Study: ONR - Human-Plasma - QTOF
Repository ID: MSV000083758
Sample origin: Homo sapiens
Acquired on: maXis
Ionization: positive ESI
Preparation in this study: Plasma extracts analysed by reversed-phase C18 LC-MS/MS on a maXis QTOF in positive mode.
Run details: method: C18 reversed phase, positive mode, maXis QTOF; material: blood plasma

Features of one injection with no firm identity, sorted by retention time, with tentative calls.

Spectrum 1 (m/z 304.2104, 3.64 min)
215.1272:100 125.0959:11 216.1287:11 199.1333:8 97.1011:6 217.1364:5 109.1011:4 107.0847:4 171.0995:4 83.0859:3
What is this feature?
Likely formula C15H30NO5 ([M]+, ion C15H30NO5+). Confidence 0.78.
Fragment ions: 215.1272: C11H19O4+ (loss of C4H11NO); 199.1333: C11H19O3+ (loss of C4H11NO2); 125.0959: C8H13O+ (loss of C7H17NO4); 97.1011: C7H13+
Chance of each structure for C15H30NO5 [M]+: C[N+](C)(CCO)CCOC(=O)CCCCCCCC(=O)O (in silico) (0.18); other (0.82)

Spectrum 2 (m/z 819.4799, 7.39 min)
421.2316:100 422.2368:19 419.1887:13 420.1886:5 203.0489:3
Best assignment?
Best ion formula, uncertain: C36H78NaO14P2+. Confidence 0.82.

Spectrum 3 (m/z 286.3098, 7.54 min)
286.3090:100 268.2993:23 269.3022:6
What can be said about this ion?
Likely formula C18H39NO ([M+H]+, ion C18H40NO+). Confidence 0.99.
Fragment ions: 286.3090: C18H40NO+ precursor; 268.2993: C18H38N+ (loss of H2O)
Chance of each structure for C18H39NO [M+H]+: 1-(pentadecylamino)propan-2-ol, CCCCCCCCCCCCCCCNCC(C)O (0.26); other (0.74)

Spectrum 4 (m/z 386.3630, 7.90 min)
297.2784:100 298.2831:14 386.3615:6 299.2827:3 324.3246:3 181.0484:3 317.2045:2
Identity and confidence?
Best ion formula, uncertain: C23H48NO3+. A better scan would help confirm this. Confidence 0.89.
Fragment ions: 386.3615: C23H48NO3+ precursor; 297.2784: C19H37O2+ (loss of C4H11NO)

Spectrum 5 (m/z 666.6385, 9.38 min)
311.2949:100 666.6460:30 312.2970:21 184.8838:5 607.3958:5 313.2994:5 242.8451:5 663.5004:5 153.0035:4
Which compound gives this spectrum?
Candidate ion formulas, none certain: C42H84NO4+ 0.57. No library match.
